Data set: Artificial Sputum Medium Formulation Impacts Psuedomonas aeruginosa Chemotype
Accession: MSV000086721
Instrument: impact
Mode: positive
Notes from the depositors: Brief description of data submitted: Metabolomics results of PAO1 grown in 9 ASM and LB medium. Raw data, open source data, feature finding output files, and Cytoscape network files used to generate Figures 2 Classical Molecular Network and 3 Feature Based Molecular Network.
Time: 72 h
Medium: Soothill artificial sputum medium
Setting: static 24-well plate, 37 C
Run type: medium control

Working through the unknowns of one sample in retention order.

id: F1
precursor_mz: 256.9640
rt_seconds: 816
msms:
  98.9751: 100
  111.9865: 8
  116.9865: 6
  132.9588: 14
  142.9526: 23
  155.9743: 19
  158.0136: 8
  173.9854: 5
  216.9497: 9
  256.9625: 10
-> Likely inorganic or metal-containing ion. Estimated probability 0.80.

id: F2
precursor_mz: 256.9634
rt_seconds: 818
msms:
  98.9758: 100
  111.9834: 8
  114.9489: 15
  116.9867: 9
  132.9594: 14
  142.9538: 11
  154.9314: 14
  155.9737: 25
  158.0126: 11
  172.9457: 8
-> Likely inorganic or metal-containing ion. Estimated probability 0.65.

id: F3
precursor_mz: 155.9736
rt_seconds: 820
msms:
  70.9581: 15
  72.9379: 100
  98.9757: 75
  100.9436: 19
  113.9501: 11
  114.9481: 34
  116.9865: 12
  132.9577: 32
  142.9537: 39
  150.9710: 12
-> Likely inorganic or metal-containing ion. Estimated probability 0.80.

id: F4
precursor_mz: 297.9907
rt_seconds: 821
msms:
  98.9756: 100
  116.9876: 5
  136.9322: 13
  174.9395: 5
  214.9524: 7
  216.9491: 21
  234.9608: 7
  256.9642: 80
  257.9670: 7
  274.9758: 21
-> Likely inorganic or metal-containing ion. Estimated probability 0.80.

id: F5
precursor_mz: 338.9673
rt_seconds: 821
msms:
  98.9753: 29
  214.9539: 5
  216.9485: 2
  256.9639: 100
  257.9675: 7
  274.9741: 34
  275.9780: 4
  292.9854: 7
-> Likely inorganic or metal-containing ion. Estimated probability 0.80.

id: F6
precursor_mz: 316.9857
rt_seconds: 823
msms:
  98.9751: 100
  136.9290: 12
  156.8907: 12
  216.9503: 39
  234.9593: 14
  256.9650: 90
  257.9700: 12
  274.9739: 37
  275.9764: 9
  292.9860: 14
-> Likely inorganic or metal-containing ion. Estimated probability 0.80.

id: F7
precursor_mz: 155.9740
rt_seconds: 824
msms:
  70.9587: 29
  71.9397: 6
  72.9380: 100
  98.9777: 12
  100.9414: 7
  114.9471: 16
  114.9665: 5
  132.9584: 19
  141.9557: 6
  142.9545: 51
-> Likely inorganic or metal-containing ion. Estimated probability 0.80.

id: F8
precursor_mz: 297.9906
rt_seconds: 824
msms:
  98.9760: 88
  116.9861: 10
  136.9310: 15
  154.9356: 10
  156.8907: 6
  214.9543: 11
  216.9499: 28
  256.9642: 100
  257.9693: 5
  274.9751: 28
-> Likely inorganic or metal-containing ion. Estimated probability 0.80.
